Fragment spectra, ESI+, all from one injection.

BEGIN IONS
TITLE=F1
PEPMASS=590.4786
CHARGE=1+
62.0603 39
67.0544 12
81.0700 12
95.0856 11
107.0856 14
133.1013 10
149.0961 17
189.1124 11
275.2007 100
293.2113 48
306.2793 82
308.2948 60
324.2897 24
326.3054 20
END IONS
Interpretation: Ion formula probably C36H64NO5+. This scan alone may not settle the call. (p = 0.90). RT 574 s.
Peak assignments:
  67.0544 C5H7+
  81.0700 C6H9+
  95.0856 C7H11+
  107.0856 C8H11+
  133.1013 C10H13+
  149.0961 C10H13O+
  189.1124 C9H17O4+
  275.2007 C18H27O2+
  293.2113 C18H29O3+
  306.2793 C20H36NO+
  308.2948 C20H38NO+
  324.2897 C20H38NO2+
  326.3054 C20H40NO2+

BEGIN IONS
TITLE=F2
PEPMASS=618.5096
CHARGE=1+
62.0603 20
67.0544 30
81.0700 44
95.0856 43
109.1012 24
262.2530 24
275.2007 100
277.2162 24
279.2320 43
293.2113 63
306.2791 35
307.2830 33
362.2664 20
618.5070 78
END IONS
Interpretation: Ion formula probably C38H68NO5+. Another ion of the same compound would help confirm this. (p = 0.69). RT 575 s.
Peak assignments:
  62.0603 C2H8NO+
  67.0544 C5H7+
  81.0700 C6H9+
  95.0856 C7H11+
  109.1012 C8H13+
  262.2530 C18H32N+
  275.2007 C18H27O2+
  277.2162 C18H29O2+
  279.2320 C18H31O2+
  293.2113 C18H29O3+
  306.2791 C20H36NO+
  618.5070 C38H68NO5+ (precursor)

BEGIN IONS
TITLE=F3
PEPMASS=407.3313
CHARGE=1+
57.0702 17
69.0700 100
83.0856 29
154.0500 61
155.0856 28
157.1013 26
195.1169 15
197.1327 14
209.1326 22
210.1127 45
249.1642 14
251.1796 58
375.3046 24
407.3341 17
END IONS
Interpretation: Ion formula probably C29H43O+. (p = 0.59). RT 575 s.
Peak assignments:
  57.0702 C4H9+
  69.0700 C5H9+
  83.0856 C6H11+
  155.0856 C12H11+
  157.1013 C12H13+
  195.1169 C15H15+
  197.1327 C15H17+
  209.1326 C16H17+
  249.1642 C19H21+
  251.1796 C19H23+
  375.3046 C28H39+ (CH4O lost)
  407.3341 C29H43O+ (precursor)
Chance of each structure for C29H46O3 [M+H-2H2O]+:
  COC1C=C2C(=CCC3(C)C2CCC3C(C)C=CC(C)C(C)C)C2(C)CCC(O)CC12O, p=0.17
  not listed, p=0.83

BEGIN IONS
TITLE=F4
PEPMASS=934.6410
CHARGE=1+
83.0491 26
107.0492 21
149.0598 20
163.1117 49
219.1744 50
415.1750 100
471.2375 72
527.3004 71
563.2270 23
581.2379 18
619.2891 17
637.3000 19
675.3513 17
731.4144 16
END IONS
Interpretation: [M+NH4]+ of C56H84O10, probably CC(C)(C)c1cc(CCC(=O)OCC(CO)(COC(=O)CCc2cc(C(C)(C)C)c(O)c(C(C)(C)C)c2)COC(=O)CCc2cc(C(C)(C)C)c(O)c(C(C)(C)C)c2)cc(C(C)(C)C)c1O. (p = 0.75). RT 575 s.
Peak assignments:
  83.0491 C5H7O+
  107.0492 C7H7O+ hydroxybenzyl
  149.0598 C9H9O2+
  163.1117 C11H15O+
  219.1744 C15H23O+ (*Cc1cc(C(C)(C)C)c(O)c(C(C)(C)C)c1)
  415.1750 C23H27O7+
  471.2375 C27H35O7+
  527.3004 C31H43O7+
  581.2379 C32H37O10+
  637.3000 C36H45O10+
Chance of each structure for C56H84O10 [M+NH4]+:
  CC(C)(C)c1cc(CCC(=O)OCC(CO)(COC(=O)CCc2cc(C(C)(C)C)c(O)c(C(C)(C)C)c2)COC(=O)CCc2cc(C(C)(C)C)c(O)c(C(C)(C)C)c2)cc(C(C)(C)C)c1O, p=0.75
  not listed, p=0.25

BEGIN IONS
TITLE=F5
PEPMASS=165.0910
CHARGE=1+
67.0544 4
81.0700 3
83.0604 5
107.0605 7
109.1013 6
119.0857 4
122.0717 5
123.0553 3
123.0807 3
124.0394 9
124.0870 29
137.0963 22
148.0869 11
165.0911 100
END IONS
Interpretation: The ion is C10H13O2+. This scan alone may not settle the call. RT 575 s.

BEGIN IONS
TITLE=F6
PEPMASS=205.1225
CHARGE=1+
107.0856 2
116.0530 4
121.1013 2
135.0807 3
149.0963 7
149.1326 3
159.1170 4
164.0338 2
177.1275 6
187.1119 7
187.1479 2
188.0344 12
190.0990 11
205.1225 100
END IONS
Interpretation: The ion is C13H17O2+. (p = 0.97). RT 576 s.
Peak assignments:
  107.0856 C8H11+ (C5H6O2 lost)
  135.0807 C9H11O+ (C4H6O lost)
  149.0963 C10H13O+ (C3H4O lost)
  149.1326 C11H17+ (C2O2 lost)
  159.1170 C12H15+ (CH2O2 lost)
  177.1275 C12H17O+ (CO lost)
  187.1119 C13H15O+ (H2O lost)
  190.0990 C12H14O2+•
  205.1225 C13H17O2+ (precursor)
Chance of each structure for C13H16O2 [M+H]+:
  2,5,7,8-tetramethyl-2H-chromen-6-ol, Cc1c(C)c2c(c(C)c1O)C=CC(C)O2, p=0.26
  not listed, p=0.74

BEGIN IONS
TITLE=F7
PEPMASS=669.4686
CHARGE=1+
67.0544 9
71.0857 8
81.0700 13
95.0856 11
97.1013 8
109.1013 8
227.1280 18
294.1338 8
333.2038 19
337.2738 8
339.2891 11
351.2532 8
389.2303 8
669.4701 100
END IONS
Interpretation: By mass alone: 109.1013 C8H13+, 97.1013 C7H13+, 95.0856 C7H11+, 81.0700 C6H9+, 71.0857 C5H11+, 67.0544 C5H7+. RT 576 s.

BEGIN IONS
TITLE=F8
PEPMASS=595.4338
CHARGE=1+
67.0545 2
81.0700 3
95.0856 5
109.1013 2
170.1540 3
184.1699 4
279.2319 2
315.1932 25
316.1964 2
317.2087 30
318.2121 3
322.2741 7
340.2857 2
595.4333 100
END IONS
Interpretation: Ion formula probably C36H60NaO5+. (p = 0.59). RT 577 s.
Peak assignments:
  67.0545 C5H7+
  81.0700 C6H9+
  95.0856 C7H11+
  109.1013 C8H13+
  279.2319 C18H31O2+
  315.1932 C18H28NaO3+
  317.2087 C18H30NaO3+
  595.4333 C36H60NaO5+ (precursor)
Chance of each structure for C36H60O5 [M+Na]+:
  CCCCCC=CCC=CCCCCCCCC(=O)OOC(=O)C(=O)CCCCCCC=CCC=CCCCCC, p=0.10
  not listed, p=0.90

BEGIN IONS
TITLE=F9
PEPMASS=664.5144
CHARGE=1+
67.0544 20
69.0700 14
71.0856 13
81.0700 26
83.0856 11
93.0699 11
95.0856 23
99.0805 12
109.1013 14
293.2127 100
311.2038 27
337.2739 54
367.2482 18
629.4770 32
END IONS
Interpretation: Likely formula C39H66O7 ([M+NH4]+, ion C39H70NO7+). This scan alone may not settle the call. (p = 0.75). RT 577 s.
Peak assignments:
  67.0544 C5H7+
  69.0700 C5H9+
  71.0856 C5H11+
  81.0700 C6H9+
  83.0856 C6H11+
  93.0699 C7H9+
  95.0856 C7H11+
  99.0805 C6H11O+
  109.1013 C8H13+
  337.2739 C21H37O3+
  367.2482 C21H35O5+
  629.4770 C39H65O6+ (H2O + NH3 lost)

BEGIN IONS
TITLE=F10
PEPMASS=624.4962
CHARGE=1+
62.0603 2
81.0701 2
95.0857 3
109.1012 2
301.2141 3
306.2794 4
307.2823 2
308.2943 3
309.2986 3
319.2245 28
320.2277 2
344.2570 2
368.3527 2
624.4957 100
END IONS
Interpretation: Ion formula probably C38H67NNaO4+. Another ion of the same compound would help confirm this. (p = 0.82). RT 577 s.
Peak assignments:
  62.0603 C2H8NO+
  81.0701 C6H9+
  95.0857 C7H11+
  109.1012 C8H13+
  301.2141 C18H30NaO2+
  306.2794 C20H36NO+
  308.2943 C20H38NO+
  319.2245 C18H32NaO3+
  344.2570 C20H35NNaO2+
  368.3527 C23H46NO2+
  624.4957 C38H67NNaO4+ (precursor)

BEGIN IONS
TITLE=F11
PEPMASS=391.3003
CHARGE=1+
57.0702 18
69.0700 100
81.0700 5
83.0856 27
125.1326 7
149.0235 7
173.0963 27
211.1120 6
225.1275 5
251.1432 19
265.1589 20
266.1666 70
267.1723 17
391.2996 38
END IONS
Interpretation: Ion formula probably C28H39O+. Another ion of the same compound would help confirm this. (p = 0.51). RT 577 s.
Peak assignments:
  57.0702 C4H9+
  69.0700 C5H9+
  81.0700 C6H9+
  83.0856 C6H11+
  125.1326 C9H17+
  173.0963 C12H13O+
  211.1120 C15H15O+
  225.1275 C16H17O+
  251.1432 C18H19O+
  265.1589 C19H21O+
  266.1666 C19H22O+•
  391.2996 C28H39O+ (precursor)

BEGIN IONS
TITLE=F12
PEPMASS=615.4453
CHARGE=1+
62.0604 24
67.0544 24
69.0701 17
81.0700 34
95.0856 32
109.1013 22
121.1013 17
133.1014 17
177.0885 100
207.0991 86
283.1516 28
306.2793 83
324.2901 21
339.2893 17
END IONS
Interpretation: By mass alone: 133.1014 C10H13+, 109.1013 C8H13+, 95.0856 C7H11+, 81.0700 C6H9+, 69.0701 C5H9+, 67.0544 C5H7+, 62.0604 C2H8NO+. RT 578 s.

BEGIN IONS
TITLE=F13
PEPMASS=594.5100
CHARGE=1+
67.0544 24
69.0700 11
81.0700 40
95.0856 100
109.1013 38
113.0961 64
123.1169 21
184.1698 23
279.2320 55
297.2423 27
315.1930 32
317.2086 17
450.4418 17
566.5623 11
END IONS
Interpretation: Ion formula probably C36H68NO5+. (p = 0.52). RT 578 s.
Peak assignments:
  67.0544 C5H7+
  69.0700 C5H9+
  81.0700 C6H9+
  95.0856 C7H11+
  109.1013 C8H13+
  113.0961 C7H13O+
  123.1169 C9H15+
  184.1698 C11H22NO+
  279.2320 C18H31O2+
  297.2423 C18H33O3+

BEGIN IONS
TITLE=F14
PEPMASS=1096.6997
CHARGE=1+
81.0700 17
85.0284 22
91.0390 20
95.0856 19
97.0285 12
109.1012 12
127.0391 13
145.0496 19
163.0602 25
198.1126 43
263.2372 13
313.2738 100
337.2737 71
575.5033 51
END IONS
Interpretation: By mass alone: 163.0602 C6H11O5+, 145.0496 C6H9O4+, 127.0391 C6H7O3+, 109.1012 C8H13+, 97.0285 C5H5O2+, 95.0856 C7H11+, 91.0390 C3H7O3+, 85.0284 C4H5O2+, 81.0700 C6H9+. RT 580 s.

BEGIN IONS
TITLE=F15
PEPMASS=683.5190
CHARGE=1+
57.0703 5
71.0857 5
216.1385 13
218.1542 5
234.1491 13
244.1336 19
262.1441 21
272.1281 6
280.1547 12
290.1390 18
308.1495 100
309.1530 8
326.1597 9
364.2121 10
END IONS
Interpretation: Ion formula probably C38H71N2O8+. (p = 0.58). RT 582 s.
Peak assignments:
  57.0703 C4H9+
  71.0857 C5H11+
  216.1385 C14H18NO+
  218.1542 C14H20NO+
  234.1491 C14H20NO2+
  244.1336 C15H18NO2+
  262.1441 C15H20NO3+
  272.1281 C16H18NO3+
  280.1547 C15H22NO4+
  290.1390 C16H20NO4+
  308.1495 C16H22NO5+
  326.1597 C16H24NO6+
  364.2121 C20H30NO5+

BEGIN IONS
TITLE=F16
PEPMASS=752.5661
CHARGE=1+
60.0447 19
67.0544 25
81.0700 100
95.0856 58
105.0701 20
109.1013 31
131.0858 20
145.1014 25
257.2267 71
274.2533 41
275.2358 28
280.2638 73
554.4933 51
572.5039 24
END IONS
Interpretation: Probably HexCer 37:4;O3, C43H77NO9, as [M+H]+. (p = 0.73). RT 583 s.
Peak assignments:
  60.0447 C2H6NO+
  67.0544 C5H7+
  81.0700 C6H9+
  95.0856 C7H11+
  105.0701 C8H9+
  109.1013 C8H13+
  131.0858 C10H11+
  145.1014 C11H13+
  257.2267 C19H29+
  274.2533 C19H32N+
  280.2638 C18H34NO+
  554.4933 C37H64NO2+
  572.5039 C37H66NO3+

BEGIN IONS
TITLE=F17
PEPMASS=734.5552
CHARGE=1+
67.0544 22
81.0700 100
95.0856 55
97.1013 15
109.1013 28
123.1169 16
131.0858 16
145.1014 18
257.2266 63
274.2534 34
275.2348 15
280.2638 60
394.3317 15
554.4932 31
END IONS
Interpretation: Probably HexCer 37:4;O3, C43H77NO9, as [M+H-H2O]+. (p = 0.83). RT 583 s.
Peak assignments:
  67.0544 C5H7+
  81.0700 C6H9+
  95.0856 C7H11+
  97.1013 C7H13+
  109.1013 C8H13+
  123.1169 C9H15+
  131.0858 C10H11+
  145.1014 C11H13+
  257.2266 C19H29+
  274.2534 C19H32N+
  280.2638 C18H34NO+
  394.3317 C24H44NO3+
  554.4932 C37H64NO2+

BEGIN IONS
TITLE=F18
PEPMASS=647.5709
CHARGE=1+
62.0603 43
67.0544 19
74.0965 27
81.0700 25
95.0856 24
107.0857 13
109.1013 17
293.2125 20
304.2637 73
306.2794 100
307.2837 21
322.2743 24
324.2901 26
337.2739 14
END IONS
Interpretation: By mass alone: 109.1013 C8H13+, 107.0857 C8H11+, 95.0856 C7H11+, 81.0700 C6H9+, 74.0965 C4H12N+, 67.0544 C5H7+, 62.0603 C2H8NO+. Candidate ion formulas, none certain: C40H75N2O4+ 0.16. RT 583 s.

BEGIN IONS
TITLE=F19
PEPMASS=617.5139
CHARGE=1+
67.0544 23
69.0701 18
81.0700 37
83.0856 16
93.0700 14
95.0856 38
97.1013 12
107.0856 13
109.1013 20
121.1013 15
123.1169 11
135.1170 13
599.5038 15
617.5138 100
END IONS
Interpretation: Ion formula probably C39H69O5+. (p = 0.70). RT 583 s.
Peak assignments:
  67.0544 C5H7+
  69.0701 C5H9+
  81.0700 C6H9+
  83.0856 C6H11+
  93.0700 C7H9+
  95.0856 C7H11+
  97.1013 C7H13+
  107.0856 C8H11+
  109.1013 C8H13+
  123.1169 C9H15+
  135.1170 C10H15+
  599.5038 C39H67O4+ (H2O lost)
  617.5138 C39H69O5+ (precursor)

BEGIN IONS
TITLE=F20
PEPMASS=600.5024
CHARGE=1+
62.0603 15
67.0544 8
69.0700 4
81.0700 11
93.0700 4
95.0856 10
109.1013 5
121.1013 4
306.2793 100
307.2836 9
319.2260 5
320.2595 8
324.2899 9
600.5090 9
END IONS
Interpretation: By mass alone: 109.1013 C8H13+, 95.0856 C7H11+, 81.0700 C6H9+, 67.0544 C5H7+, 62.0603 C2H8NO+. Candidate ion formulas, none certain: C35H70NO4S+ 0.17. RT 584 s.

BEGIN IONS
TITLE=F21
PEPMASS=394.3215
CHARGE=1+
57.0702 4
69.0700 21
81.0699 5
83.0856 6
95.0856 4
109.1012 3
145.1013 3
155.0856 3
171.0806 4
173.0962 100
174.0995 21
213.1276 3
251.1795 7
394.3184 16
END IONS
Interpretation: By mass alone: 83.0856 C6H11+, 69.0700 C5H9+. RT 585 s.

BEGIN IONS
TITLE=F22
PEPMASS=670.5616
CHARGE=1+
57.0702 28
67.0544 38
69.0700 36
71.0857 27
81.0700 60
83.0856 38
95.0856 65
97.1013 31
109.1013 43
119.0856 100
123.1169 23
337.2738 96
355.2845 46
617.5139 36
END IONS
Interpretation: Likely formula C39H72O7 ([M+NH4]+, ion C39H76NO7+). (p = 0.99). RT 586 s.
Peak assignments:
  57.0702 C4H9+
  67.0544 C5H7+
  69.0700 C5H9+
  71.0857 C5H11+
  81.0700 C6H9+
  83.0856 C6H11+
  95.0856 C7H11+
  97.1013 C7H13+
  109.1013 C8H13+
  119.0856 C9H11+
  123.1169 C9H15+
  337.2738 C21H37O3+
  355.2845 C21H39O4+
  617.5139 C39H69O5+ (2 H2O + NH3 lost)

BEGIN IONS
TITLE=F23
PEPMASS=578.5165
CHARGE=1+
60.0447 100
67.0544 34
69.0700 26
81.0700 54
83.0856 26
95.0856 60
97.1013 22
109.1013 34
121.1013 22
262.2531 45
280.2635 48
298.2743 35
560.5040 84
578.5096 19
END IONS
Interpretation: Likely formula C36H67NO4 ([M+H]+, ion C36H68NO4+). (p = 0.78). RT 586 s.
Peak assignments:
  60.0447 C2H6NO+
  67.0544 C5H7+
  69.0700 C5H9+
  81.0700 C6H9+
  83.0856 C6H11+
  95.0856 C7H11+
  97.1013 C7H13+
  109.1013 C8H13+
  262.2531 C18H32N+
  280.2635 C18H34NO+
  298.2743 C18H36NO2+
  560.5040 C36H66NO3+ (H2O lost)
  578.5096 C36H68NO4+ (precursor)

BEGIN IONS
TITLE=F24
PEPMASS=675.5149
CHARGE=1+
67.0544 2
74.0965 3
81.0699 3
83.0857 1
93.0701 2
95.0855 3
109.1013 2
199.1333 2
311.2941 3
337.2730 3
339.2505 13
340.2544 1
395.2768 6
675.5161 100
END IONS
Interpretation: Ion formula probably C39H72NaO7+. RT 586 s.
Peak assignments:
  67.0544 C5H7+
  81.0699 C6H9+
  83.0857 C6H11+
  93.0701 C7H9+
  95.0855 C7H11+
  109.1013 C8H13+
  199.1333 C11H19O3+
  311.2941 C20H39O2+
  337.2730 C21H37O3+
  339.2505 C18H36NaO4+
  395.2768 C21H40NaO5+
  675.5161 C39H72NaO7+ (precursor)

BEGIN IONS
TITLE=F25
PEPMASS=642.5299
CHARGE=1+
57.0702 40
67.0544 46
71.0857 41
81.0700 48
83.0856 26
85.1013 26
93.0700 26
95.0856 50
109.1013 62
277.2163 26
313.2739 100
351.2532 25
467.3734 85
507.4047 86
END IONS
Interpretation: Ion formula probably C37H72NO7+. (p = 0.69). RT 587 s.
Peak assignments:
  57.0702 C4H9+
  67.0544 C5H7+
  71.0857 C5H11+
  81.0700 C6H9+
  83.0856 C6H11+
  85.1013 C6H13+
  93.0700 C7H9+
  95.0856 C7H11+
  109.1013 C8H13+
  277.2163 C18H29O2+
  313.2739 C19H37O3+
  351.2532 C21H35O4+
  467.3734 C28H51O5+

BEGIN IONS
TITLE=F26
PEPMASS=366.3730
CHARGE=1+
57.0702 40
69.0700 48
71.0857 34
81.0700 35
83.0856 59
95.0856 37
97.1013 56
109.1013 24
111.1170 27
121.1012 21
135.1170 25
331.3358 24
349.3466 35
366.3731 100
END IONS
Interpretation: Likely formula C24H47NO ([M+H]+, ion C24H48NO+). Class: Fatty Acyls. (p = 0.95). RT 587 s.
Peak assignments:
  57.0702 C4H9+
  69.0700 C5H9+
  71.0857 C5H11+
  81.0700 C6H9+
  83.0856 C6H11+
  95.0856 C7H11+
  97.1013 C7H13+
  109.1013 C8H13+
  111.1170 C8H15+
  135.1170 C10H15+
  331.3358 C24H43+ (H2O + NH3 lost)
  349.3466 C24H45O+ (NH3 lost)
  366.3731 C24H48NO+ (precursor)

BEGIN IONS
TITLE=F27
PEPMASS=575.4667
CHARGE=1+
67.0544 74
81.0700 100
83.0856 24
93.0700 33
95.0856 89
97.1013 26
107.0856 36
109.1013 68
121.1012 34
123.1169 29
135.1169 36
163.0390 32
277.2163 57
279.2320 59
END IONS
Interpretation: Ion formula probably C36H63O5+. This scan alone may not settle the call. (p = 0.86). RT 587 s.
Peak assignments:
  67.0544 C5H7+
  81.0700 C6H9+
  83.0856 C6H11+
  93.0700 C7H9+
  95.0856 C7H11+
  97.1013 C7H13+
  107.0856 C8H11+
  109.1013 C8H13+
  123.1169 C9H15+
  135.1169 C10H15+
  163.0390 C9H7O3+
  277.2163 C18H29O2+
  279.2320 C18H31O2+

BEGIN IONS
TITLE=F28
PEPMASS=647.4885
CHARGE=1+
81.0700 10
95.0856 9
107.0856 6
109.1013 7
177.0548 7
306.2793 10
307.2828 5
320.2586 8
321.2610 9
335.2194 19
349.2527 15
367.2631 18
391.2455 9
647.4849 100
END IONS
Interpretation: Ion formula probably C39H67O7+. Another ion of the same compound would help confirm this. (p = 0.87). RT 587 s.
Peak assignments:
  81.0700 C6H9+
  95.0856 C7H11+
  107.0856 C8H11+
  109.1013 C8H13+
  177.0548 C10H9O3+
  349.2527 C25H33O+
  647.4849 C39H67O7+ (precursor)

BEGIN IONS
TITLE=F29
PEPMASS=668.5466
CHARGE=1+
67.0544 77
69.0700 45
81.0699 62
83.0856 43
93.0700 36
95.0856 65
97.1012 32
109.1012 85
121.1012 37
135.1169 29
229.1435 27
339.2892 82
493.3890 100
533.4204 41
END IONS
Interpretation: Ion formula probably C39H74NO7+. RT 588 s.
Peak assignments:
  67.0544 C5H7+
  69.0700 C5H9+
  81.0699 C6H9+
  83.0856 C6H11+
  93.0700 C7H9+
  95.0856 C7H11+
  97.1012 C7H13+
  109.1012 C8H13+
  135.1169 C10H15+
  229.1435 C12H21O4+
  339.2892 C21H39O3+
  493.3890 C30H53O5+

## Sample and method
Species: Alternaria
Mass spectrometer: Q Exactive
Extract: ethyl acetate
Time: 3 weeks
Method: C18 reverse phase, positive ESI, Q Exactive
Material: fungal culture extract
Project: Chemical and Genetic Fungal Diversity
Tags: LCMS, ALTERNARIA
Accession: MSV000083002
